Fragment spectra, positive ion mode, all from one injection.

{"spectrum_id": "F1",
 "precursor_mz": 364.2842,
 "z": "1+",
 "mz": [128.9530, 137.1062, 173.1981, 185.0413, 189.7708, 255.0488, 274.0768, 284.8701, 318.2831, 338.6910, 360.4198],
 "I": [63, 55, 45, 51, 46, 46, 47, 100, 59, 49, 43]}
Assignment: Tentative composition C22H38NO3+. This scan alone may not settle the call. Eluted at 5.2 min.

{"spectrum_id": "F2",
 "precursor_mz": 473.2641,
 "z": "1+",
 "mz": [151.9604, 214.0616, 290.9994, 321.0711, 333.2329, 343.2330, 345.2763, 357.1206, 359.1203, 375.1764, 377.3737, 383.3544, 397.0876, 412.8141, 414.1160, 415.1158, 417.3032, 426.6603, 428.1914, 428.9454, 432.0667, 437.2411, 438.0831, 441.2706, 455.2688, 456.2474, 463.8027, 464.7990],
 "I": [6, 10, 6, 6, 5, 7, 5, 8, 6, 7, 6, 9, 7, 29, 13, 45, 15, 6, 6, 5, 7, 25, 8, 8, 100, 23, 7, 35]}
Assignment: Tentative composition C26H37N2O6+. This scan alone may not settle the call. Much of the strong signal is not assigned to this ion. Eluted at 5.3 min.

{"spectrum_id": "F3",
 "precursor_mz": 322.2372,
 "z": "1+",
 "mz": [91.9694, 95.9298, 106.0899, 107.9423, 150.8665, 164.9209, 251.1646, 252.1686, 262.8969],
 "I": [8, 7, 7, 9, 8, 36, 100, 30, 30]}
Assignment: Tentative composition C19H32NO3+. This scan alone may not settle the call. (p = 0.83). Eluted at 5.3 min.

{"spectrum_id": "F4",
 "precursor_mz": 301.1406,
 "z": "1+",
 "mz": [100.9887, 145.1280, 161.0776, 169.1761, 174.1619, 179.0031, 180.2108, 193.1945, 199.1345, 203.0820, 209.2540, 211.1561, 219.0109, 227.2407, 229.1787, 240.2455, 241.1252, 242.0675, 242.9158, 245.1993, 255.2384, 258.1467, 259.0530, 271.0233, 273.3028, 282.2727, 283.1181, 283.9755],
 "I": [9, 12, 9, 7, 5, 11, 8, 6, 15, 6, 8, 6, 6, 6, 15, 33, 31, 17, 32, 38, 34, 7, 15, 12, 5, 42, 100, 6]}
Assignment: Tentative composition C16H22NaO4+. This scan alone may not settle the call. Eluted at 5.4 min.

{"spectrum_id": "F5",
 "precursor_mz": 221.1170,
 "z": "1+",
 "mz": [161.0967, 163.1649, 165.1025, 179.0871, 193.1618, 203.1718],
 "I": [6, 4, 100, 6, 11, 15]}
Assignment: Ion formula C13H17O3+; adduct and structure open. This scan alone may not settle the call. Much of the strong signal is not assigned to this ion. Eluted at 5.5 min.

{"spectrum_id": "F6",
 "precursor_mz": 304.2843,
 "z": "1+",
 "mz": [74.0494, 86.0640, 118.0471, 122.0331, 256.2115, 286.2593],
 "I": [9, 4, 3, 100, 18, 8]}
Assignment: Tentative composition C17H38NO3+. This scan alone may not settle the call. Much of the strong signal is not assigned to this ion. Eluted at 5.7 min.

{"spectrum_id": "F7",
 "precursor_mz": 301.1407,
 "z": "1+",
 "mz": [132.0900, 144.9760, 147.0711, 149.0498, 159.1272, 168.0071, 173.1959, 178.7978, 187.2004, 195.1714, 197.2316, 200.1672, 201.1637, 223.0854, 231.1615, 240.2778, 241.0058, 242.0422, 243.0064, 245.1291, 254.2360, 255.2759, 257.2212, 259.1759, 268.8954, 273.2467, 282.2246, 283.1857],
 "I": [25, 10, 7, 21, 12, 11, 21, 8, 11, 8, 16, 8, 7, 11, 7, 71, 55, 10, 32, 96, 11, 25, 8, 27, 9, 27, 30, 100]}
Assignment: Tentative composition C16H22NaO4+. This scan alone may not settle the call. Eluted at 5.8 min.

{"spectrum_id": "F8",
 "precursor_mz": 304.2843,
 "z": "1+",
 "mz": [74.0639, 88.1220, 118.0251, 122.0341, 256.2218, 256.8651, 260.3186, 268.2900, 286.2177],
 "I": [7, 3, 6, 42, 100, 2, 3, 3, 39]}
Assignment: Tentative composition C17H38NO3+. This scan alone may not settle the call. Much of the strong signal is not assigned to this ion. Eluted at 5.8 min.

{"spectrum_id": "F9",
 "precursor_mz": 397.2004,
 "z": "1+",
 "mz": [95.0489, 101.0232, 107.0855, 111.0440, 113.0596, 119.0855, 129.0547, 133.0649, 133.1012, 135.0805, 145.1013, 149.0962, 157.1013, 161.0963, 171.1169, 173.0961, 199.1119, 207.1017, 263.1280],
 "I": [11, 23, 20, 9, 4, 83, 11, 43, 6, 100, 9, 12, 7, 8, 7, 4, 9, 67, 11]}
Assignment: Tentative composition C24H29O5+. (p = 0.58). Eluted at 5.8 min.
Ranked candidates for C24H30O6 [M+H-H2O]+: Dimethyldibenzylidene sorbitol, Cc1ccc(C2OC3COC(c4ccc(C)c(C)c4)OC3C(C(O)CO)O2)cc1C: 10%; Cc1cc(C)cc(C2OC3COC(c4cc(C)cc(C)c4)OC3C(C(O)CO)O2)c1: 3%; other: 87%

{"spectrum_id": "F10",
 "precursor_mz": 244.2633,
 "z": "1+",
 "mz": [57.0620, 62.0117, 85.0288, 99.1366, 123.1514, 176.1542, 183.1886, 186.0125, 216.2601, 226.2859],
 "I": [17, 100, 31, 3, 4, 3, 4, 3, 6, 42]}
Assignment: Tentative composition C15H34NO+. This scan alone may not settle the call. Much of the strong signal is not assigned to this ion. Eluted at 6.0 min.

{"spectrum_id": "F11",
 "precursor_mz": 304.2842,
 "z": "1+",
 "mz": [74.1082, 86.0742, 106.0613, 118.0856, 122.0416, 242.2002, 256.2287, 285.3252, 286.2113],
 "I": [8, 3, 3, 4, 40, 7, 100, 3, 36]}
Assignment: Tentative composition C17H38NO3+. This scan alone may not settle the call. Eluted at 6.0 min.

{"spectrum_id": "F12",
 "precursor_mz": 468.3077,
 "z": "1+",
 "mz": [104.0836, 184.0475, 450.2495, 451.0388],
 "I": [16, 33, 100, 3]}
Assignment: Ion formula C22H47NO7P+; adduct and structure open. This scan alone may not settle the call. Much of the strong signal is not assigned to this ion. Eluted at 6.1 min.

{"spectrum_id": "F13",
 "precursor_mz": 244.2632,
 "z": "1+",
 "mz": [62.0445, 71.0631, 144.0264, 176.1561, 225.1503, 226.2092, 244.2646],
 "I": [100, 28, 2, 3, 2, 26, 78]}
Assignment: Tentative composition C15H34NO+. Much of the strong signal is not assigned to this ion. Eluted at 6.2 min.

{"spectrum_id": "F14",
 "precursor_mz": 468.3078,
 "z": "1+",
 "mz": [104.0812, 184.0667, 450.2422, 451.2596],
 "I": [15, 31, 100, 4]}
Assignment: Ion formula C22H47NO7P+; adduct and structure open. This scan alone may not settle the call. Much of the strong signal is not assigned to this ion. Eluted at 6.3 min.

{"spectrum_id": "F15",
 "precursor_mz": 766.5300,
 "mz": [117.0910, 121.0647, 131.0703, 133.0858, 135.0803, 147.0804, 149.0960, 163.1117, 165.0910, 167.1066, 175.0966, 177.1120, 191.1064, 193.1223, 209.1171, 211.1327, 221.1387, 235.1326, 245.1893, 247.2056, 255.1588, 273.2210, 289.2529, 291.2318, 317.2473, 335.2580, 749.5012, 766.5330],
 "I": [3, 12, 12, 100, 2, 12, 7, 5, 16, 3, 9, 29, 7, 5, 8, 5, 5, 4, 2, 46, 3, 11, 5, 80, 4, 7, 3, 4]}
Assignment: Fragment formulas: 291.2318 C19H31O2+, 247.2056 C17H27O+, 133.0858 C6H13O3+. [M+NH4]+ of C39H72O13; a weak lead is CCCCCCCCCc1ccc(OCCOCCOCCOCCOCCOCCOCCOCCOCCOCCOCCOCCO)cc1 or something close to it. Likely class: Phenol ethers. (p = 0.53). Eluted at 6.3 min.
Ranked candidates for C39H72O13 [M+NH4]+: CCCCCCCCCc1ccc(OCCOCCOCCOCCOCCOCCOCCOCCOCCOCCOCCOCCO)cc1: 36%; CCC(C)CCC(CC)c1ccc(OCCOCCOCCOCCOCCOCCOCCOCCOCCOCCOCCOCCO)cc1: 4%; CCCCCCC(C)(C)c1ccc(OCCOCCOCCOCCOCCOCCOCCOCCOCCOCCOCCOCCO)cc1: 3%; other: 57%

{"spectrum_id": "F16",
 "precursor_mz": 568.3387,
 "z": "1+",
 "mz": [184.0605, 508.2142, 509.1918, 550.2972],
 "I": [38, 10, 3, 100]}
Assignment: Ion formula C30H51NO7P+; adduct and structure open. This scan alone may not settle the call. Much of the strong signal is not assigned to this ion. Eluted at 6.3 min.

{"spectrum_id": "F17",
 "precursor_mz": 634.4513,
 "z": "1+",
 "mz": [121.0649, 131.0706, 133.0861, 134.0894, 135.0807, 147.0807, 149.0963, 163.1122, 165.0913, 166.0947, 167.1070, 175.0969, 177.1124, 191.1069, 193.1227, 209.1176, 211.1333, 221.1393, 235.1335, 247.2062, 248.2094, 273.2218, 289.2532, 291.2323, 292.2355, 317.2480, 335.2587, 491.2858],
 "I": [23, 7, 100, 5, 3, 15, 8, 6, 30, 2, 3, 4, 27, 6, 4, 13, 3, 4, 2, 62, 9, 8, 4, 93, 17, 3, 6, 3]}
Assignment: Fragments: 291.2323 C19H31O2+, 247.2062 C17H27O+, 165.0913 C10H13O2+, 133.0861 C6H13O3+. [M+NH4]+ of C33H60O10; best candidate, uncertain: Nonoxynol-9, CCCCCCCCCc1ccc(OCCOCCOCCOCCOCCOCCOCCOCCOCCO)cc1. Likely class: Phenol ethers. (p = 0.53). Eluted at 6.4 min.
Ranked candidates for C33H60O10 [M+NH4]+: Nonoxynol-9, CCCCCCCCCc1ccc(OCCOCCOCCOCCOCCOCCOCCOCCOCCO)cc1: 53%; CCC(C)CCC(CC)c1ccc(OCCOCCOCCOCCOCCOCCOCCOCCOCCO)cc1: 7%; CCC(C)CC(C)(CC)c1ccc(OCCOCCOCCOCCOCCOCCOCCOCCOCCO)cc1: 6%; CCCCCCC(C)(C)c1ccc(OCCOCCOCCOCCOCCOCCOCCOCCOCCO)cc1: 5%; other: 29%

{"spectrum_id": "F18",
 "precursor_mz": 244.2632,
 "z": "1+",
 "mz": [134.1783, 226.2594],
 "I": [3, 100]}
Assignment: Tentative composition C15H34NO+. Eluted at 6.4 min.

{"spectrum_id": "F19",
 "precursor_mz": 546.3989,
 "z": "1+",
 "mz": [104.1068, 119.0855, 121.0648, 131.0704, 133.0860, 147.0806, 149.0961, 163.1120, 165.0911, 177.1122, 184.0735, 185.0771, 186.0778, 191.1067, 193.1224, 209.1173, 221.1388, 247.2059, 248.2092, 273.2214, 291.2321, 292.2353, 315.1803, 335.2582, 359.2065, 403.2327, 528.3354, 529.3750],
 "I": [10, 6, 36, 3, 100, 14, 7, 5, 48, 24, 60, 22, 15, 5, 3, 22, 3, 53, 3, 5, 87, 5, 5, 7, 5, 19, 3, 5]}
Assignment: Tentative formulas, best first: C29H56NO8+ 0.84. If C29H56NO8+: assigned ions: 291.2321 C19H31O2+, 247.2059 C17H27O+, 165.0911 C10H13O2+, 121.0648 C8H9O+. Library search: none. Eluted at 6.5 min.

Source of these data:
Organism or sample type: Homo sapiens
Method: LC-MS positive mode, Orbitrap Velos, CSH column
Extract: modified Folch chloroform/methanol
Material: plasma
Dataset: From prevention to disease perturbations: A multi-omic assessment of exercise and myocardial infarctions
